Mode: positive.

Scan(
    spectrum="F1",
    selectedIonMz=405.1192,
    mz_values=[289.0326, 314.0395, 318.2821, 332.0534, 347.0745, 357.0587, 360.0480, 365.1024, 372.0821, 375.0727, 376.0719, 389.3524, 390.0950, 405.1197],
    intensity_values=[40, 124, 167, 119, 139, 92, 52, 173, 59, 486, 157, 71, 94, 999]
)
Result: Ion C20H21O9+, likely [M+H]+ of C20H20O9; structure open. RT = 294 s

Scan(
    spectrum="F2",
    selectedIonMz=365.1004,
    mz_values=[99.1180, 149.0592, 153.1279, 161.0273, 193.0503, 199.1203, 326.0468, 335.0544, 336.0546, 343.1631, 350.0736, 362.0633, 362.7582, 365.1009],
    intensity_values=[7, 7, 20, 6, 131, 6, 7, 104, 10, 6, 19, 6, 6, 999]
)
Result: Ion formula probably C19H18NaO6+. A better scan would help confirm this. RT = 295 s

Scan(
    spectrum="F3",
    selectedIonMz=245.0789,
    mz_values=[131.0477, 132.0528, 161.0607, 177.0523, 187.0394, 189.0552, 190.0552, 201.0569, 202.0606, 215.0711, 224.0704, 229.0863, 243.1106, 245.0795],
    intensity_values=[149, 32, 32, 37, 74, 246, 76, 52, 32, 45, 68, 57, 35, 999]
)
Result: Ion formula C12H14NaO4+; adduct and structure open. A better scan would help confirm this. RT = 299 s

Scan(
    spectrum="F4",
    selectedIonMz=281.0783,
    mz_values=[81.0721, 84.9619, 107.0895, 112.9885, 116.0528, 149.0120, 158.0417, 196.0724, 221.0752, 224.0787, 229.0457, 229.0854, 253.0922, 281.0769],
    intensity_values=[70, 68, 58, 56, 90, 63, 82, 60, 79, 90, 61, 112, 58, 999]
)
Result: Ion formula probably C15H14NaO4+. A better scan would help confirm this. RT = 301 s

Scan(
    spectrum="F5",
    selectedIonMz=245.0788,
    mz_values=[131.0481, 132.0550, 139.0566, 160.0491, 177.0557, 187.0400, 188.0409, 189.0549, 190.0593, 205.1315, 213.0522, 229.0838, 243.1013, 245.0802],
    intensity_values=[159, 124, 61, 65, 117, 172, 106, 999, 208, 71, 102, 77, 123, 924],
    assignment=["C9H7O+", "", "", "", "", "", "", "C11H9O3+", "", "", "C11H10NaO3+", "", "", "C12H14NaO4+ precursor"]
)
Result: Ion C12H14NaO4+, likely [M+Na]+ of C12H14O4; structure open. A better scan would help confirm this. Confidence 0.79. RT = 301 s

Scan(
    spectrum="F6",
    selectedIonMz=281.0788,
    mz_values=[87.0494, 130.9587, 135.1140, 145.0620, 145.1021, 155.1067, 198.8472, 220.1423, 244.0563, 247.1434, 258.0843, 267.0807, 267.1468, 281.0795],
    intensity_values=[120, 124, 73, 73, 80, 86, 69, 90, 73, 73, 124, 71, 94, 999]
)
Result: Ion formula probably C15H14NaO4+. A better scan would help confirm this. RT = 302 s

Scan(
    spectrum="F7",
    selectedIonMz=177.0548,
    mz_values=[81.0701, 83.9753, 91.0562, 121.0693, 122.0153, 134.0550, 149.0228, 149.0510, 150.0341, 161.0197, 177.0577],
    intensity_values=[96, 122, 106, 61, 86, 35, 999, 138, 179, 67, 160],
    assignment=["", "", "", "", "", "", "C8H5O3+", "", "", "", ""]
)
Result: Ion C10H9O3+, likely [M+H]+ of C10H8O3; structure open. Confidence 0.78. RT = 302 s.
Structure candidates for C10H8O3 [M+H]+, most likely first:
- 4-(1,3-dioxol-2-yl)benzaldehyde, O=Cc1ccc(C2OC=CO2)cc1: 27%
- 1a-methyl-7aH-oxireno[2,3-b]chromen-7-one, CC12Oc3ccccc3C(=O)C1O2: 14%
- 4-methoxy-3-methylidene-1-benzofuran-2-one, C=C1C(=O)Oc2cccc(OC)c21: 10%
- something else: 49%

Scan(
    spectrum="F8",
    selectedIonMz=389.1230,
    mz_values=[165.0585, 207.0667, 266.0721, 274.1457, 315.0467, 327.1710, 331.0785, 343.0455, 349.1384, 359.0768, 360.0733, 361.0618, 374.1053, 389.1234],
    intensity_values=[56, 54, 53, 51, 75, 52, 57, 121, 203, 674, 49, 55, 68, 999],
    assignment=["", "", "", "", "", "", "", "", "", "C18H15O8+", "", "", "", "C20H21O8+ precursor"]
)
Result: Ion formula probably C20H21O8+. Confidence 0.87. RT = 303 s

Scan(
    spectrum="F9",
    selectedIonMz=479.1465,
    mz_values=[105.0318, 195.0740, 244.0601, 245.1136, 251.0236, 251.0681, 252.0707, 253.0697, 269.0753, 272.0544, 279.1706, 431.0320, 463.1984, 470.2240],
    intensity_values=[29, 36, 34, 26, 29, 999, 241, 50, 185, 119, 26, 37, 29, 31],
    assignment=["", "", "", "", "", "C14H12NaO3+", "", "", "", "", "", "", "", ""]
)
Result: Ion formula C28H24NaO6+; adduct and structure open. A better scan would help confirm this. Confidence 0.92. RT = 304 s

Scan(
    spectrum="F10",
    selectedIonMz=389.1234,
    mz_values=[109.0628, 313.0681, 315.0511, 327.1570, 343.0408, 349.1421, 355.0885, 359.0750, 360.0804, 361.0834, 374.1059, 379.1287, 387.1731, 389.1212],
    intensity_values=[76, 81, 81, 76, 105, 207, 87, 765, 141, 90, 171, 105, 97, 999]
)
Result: Ion C20H21O8+, likely [M+H]+ of C20H20O8; structure open. RT = 304 s

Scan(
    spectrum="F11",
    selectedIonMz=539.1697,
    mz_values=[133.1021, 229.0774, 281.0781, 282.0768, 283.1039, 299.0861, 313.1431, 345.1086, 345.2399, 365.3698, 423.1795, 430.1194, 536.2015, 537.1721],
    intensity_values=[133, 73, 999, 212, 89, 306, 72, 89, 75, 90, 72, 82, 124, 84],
    assignment=["C10H13+", "", "C15H14NaO4+", "", "", "", "C19H21O4+", "C20H18NaO4+", "", "", "", "", "", ""]
)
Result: Ion formula probably C30H28NaO8+. A better scan would help confirm this. Confidence 0.89. RT = 304 s

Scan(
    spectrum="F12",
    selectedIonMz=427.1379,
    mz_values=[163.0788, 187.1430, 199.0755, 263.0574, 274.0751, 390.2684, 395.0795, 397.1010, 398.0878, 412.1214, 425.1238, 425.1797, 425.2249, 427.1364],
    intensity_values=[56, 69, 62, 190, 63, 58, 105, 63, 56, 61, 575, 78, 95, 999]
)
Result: Ion formula probably C21H24NaO8+. A better scan would help confirm this. RT = 306 s

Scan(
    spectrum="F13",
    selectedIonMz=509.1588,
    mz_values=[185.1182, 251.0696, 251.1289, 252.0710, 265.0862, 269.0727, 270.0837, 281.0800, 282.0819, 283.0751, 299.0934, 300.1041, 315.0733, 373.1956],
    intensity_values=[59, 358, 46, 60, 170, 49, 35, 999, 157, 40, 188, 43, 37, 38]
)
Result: No formula scored well. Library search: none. RT = 306 s

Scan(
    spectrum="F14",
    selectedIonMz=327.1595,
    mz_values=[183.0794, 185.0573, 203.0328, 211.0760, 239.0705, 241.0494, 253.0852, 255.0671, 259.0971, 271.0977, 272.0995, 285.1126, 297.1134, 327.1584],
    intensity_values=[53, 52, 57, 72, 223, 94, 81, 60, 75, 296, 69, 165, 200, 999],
    assignment=["C13H11O+", "", "C11H7O4+", "C14H11O2+", "C15H11O3+", "C14H9O4+", "C16H13O3+", "", "C15H15O4+", "", "", "C17H17O4+", "", "C20H23O4+ precursor"]
)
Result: Ion C20H23O4+, likely [M+H]+ of C20H22O4; structure open. Confidence 0.98. RT = 307 s.
Structure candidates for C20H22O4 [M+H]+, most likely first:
- Dentatin, C=CC(C)(C)c1c2c(c(OC)c3ccc(=O)oc13)C=CC(C)(C)O2: 29%
- C=CC(C)(C)c1c(OC)c2c(c3ccc(=O)oc13)OC(C)(C)C=C2: 17%
- something else: 54%

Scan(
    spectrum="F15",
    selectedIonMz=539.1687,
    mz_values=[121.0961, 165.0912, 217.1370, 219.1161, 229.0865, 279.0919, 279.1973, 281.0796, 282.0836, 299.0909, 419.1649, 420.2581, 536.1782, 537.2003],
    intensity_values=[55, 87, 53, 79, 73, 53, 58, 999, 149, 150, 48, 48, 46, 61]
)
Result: Ion formula probably C30H28NaO8+. RT = 307 s

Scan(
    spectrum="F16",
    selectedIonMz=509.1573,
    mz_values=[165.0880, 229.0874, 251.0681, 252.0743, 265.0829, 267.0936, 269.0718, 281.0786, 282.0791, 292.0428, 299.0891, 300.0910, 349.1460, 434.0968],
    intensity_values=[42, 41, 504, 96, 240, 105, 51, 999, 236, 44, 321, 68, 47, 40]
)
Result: Likely metal adduct ion. Confidence 0.57. RT = 308 s

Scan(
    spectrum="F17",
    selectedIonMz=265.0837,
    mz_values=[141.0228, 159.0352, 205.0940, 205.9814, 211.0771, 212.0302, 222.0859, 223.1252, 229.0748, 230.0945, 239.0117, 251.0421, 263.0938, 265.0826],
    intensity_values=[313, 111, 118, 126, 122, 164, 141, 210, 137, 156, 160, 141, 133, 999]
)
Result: Ion formula C15H14NaO3+; adduct and structure open. Another ion of the same compound would help confirm this. Much of the strong signal is not assigned to this ion. RT = 309 s

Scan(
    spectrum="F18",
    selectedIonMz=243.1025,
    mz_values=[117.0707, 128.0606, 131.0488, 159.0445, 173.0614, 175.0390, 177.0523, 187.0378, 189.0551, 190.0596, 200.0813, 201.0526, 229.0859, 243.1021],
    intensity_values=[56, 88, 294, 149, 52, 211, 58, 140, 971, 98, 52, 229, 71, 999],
    assignment=["C9H9+", "", "C9H7O+", "C10H7O2+", "", "C10H7O3+", "", "", "C11H9O3+", "", "", "", "C14H13O3+", "C15H15O3+ precursor"]
)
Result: Ion formula C15H15O3+; adduct and structure open. A better scan would help confirm this. Confidence 0.97. RT = 313 s

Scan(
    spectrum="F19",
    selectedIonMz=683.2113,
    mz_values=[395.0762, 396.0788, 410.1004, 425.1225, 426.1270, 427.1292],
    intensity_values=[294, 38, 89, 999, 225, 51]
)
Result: Formula candidates: C37H32N4NaO8+ 0.15. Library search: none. RT = 316 s

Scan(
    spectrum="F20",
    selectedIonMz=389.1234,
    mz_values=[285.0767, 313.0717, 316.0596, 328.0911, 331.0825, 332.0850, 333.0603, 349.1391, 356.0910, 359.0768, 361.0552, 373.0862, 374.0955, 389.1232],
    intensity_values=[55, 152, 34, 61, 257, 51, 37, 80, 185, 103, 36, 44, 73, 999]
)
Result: Ion formula C20H21O8+; adduct and structure open. A better scan would help confirm this. RT = 318 s

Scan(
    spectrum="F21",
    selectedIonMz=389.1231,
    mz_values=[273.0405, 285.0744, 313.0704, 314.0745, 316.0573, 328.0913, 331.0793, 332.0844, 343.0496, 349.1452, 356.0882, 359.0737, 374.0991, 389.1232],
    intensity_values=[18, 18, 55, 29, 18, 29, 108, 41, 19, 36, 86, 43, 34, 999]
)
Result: Ion formula C20H21O8+; adduct and structure open. A better scan would help confirm this. RT = 319 s

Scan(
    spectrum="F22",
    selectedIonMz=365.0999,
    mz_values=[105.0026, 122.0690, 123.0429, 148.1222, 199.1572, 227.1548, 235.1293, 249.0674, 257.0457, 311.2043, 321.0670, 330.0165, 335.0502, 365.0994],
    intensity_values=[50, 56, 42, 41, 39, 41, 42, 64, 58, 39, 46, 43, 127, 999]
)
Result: Ion formula probably C19H18NaO6+. A better scan would help confirm this. RT = 319 s

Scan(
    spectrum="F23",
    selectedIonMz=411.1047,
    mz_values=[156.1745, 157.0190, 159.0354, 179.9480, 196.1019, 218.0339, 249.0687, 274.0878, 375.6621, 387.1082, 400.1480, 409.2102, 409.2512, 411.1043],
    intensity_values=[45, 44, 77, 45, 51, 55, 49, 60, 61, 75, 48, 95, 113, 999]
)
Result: Ion formula probably C20H20NaO8+. A better scan would help confirm this. RT = 319 s

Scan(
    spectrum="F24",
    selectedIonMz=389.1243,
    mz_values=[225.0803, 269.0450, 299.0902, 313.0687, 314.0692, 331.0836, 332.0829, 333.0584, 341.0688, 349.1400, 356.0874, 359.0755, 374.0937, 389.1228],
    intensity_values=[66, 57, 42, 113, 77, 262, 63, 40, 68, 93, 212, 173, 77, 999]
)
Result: Ion formula probably C20H21O8+. RT = 321 s

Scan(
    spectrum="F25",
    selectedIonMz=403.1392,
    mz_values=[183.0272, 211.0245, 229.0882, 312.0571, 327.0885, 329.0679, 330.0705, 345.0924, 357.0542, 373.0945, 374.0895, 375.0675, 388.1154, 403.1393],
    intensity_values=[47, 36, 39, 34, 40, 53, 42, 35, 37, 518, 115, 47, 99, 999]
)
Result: Ion formula C21H23O8+; adduct and structure open. RT = 322 s

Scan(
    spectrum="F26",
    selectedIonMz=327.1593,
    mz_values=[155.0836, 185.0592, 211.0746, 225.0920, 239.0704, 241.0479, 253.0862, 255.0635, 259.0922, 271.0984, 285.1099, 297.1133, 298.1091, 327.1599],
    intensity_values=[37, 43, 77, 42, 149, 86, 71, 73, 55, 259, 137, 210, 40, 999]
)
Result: Ion formula C20H23O4+; adduct and structure open. A better scan would help confirm this. RT = 322 s

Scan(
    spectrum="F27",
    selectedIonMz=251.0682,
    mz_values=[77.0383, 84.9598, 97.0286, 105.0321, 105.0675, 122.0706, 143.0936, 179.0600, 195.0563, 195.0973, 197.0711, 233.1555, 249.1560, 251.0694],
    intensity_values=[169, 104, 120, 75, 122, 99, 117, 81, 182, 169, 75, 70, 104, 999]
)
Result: Fragments with one fitting formula: 122.0706 C6H8N3+, 97.0286 C5H5O2+, 77.0383 C6H5+. No formula scored well. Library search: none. RT = 324 s

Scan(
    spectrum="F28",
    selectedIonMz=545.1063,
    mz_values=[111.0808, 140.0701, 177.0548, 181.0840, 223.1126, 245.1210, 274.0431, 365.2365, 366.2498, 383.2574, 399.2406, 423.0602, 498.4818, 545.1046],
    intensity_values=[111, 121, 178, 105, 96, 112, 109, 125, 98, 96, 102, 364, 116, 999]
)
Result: Fragments with one fitting formula: 140.0701 C7H10NO2+, 111.0808 C7H11O+. No formula scored well. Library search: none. RT = 325 s

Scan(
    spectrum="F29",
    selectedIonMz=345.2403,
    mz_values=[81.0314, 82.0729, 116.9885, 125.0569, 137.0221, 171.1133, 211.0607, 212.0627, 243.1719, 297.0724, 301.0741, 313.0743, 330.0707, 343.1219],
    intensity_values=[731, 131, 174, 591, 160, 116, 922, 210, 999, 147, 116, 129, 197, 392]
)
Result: Ion formula probably C20H34NaO3+. RT = 325 s

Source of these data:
Organism or sample type: Citrus sinensis
Instrument: maXis 4G
Preparation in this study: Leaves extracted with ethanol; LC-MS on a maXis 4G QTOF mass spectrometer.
Run details: method: maXis 4G LC-MS; material: leaf; extract: ethanol
Study: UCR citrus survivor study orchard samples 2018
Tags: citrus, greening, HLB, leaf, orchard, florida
